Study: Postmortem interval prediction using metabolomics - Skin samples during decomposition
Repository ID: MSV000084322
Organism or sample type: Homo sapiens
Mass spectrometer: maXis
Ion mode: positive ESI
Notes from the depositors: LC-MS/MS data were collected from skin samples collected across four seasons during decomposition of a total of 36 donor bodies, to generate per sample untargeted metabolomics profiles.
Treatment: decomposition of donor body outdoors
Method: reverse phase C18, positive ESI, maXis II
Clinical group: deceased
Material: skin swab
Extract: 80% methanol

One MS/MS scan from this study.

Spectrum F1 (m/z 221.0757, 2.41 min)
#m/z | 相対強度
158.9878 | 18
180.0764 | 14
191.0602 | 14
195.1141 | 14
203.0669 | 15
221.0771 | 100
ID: Best ion formula, uncertain: C10H14NaO4+. This ion alone may not settle the call.
